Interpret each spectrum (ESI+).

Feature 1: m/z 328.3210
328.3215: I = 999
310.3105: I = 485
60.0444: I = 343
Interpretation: Ion formula C20H42NO2+; adduct and structure open.
Annotated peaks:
- 328.3215: C20H42NO2+ (precursor)
- 310.3105: C20H40NO+ loss of H2O
- 60.0444: C2H6NO+

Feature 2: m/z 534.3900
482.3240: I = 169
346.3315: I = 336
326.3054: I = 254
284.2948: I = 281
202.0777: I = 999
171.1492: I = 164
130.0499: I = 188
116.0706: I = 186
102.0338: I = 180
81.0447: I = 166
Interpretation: Ion formula C30H52N3O5+; adduct and structure open. This scan alone may not settle the call.
Annotated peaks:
- 346.3315: C20H44NO3+
- 326.3054: C20H40NO2+
- 284.2948: C18H38NO+
- 202.0777: C16H10+•
- 171.1492: C9H19N2O+
- 130.0499: C5H8NO3+
- 116.0706: C5H10NO2+
- 102.0338: C7H4N+
- 81.0447: C4H5N2+
Ranked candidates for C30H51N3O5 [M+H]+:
- CC1NC(CC(CC=O)CCC2C#CCC3CC(C)(CCN3)NCC(O)(CC(=O)O)CCCC2)CCC1O: 17%
- CC1C(O)CCC2CC(CCC3C#CCC4CC(C)(CCN4)NCC(O)(CC(=O)O)CCC(O)C3)CCN21 (in silico): 5%
- not listed: 78%

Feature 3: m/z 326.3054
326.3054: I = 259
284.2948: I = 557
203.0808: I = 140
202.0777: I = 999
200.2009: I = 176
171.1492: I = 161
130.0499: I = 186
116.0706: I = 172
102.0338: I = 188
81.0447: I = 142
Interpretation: Ion formula C20H40NO2+; adduct and structure open. Another ion of the same compound would help confirm this. Much of the strong signal is not assigned to this ion.

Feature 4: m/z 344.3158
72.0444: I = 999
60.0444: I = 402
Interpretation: Ion formula C20H42NO3+; adduct and structure open.
Annotated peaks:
- 72.0444: C3H6NO+
- 60.0444: C2H6NO+

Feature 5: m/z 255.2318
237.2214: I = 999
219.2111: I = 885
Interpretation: Likely formula C16H30O2 ([M+H]+, ion C16H31O2+).
Annotated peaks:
- 237.2214: C16H29O+ loss of H2O
- 219.2111: C16H27+ loss of 2 H2O

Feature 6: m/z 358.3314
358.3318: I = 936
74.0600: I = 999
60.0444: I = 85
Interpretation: Ion formula C21H44NO3+; adduct and structure open.
Annotated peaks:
- 358.3318: C21H44NO3+ (precursor)
- 74.0600: C3H8NO+
- 60.0444: C2H6NO+

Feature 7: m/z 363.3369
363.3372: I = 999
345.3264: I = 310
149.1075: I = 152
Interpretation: Likely formula C23H42N2O ([M+H]+, ion C23H43N2O+).
Annotated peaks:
- 363.3372: C23H43N2O+ (precursor)
- 345.3264: C23H41N2+ loss of H2O
- 149.1075: C9H13N2+

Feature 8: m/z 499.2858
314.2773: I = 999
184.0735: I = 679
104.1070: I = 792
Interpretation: Ion formula C22H45NO9P+; adduct and structure open. What was isolated is the M+1 isotope of that ion.
